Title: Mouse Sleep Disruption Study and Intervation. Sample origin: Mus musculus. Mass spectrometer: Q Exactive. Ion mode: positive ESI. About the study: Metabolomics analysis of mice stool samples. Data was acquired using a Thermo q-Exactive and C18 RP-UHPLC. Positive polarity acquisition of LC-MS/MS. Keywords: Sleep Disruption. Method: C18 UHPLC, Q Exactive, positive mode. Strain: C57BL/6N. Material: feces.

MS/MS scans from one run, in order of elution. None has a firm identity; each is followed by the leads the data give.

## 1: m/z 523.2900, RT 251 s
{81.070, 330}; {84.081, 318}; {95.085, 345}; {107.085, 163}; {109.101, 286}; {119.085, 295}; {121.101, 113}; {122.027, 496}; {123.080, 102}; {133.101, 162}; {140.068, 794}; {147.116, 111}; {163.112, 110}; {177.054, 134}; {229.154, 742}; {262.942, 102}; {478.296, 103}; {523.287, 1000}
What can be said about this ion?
By mass alone: 133.101 C10H13+, 121.101 C9H13+, 119.085 C9H11+, 109.101 C8H13+, 107.085 C8H11+, 95.085 C7H11+, 84.081 C5H10N+, 81.070 C6H9+. Possible markers: 84.081 (lysine or pipecolate immonium).

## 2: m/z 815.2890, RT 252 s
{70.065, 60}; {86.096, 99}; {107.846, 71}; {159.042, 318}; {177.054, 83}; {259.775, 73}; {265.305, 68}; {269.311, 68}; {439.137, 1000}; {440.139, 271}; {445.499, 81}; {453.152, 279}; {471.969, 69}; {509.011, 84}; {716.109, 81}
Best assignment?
By mass alone: 86.096 C5H12N+, 70.065 C4H8N+.

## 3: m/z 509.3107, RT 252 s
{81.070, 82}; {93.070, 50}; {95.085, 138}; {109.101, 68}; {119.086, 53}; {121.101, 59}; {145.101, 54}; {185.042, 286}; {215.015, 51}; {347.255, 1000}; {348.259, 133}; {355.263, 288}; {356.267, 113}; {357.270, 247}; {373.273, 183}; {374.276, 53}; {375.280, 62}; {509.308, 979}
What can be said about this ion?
By mass alone: 145.101 C11H13+, 121.101 C9H13+, 119.086 C9H11+, 109.101 C8H13+, 95.085 C7H11+, 81.070 C6H9+.
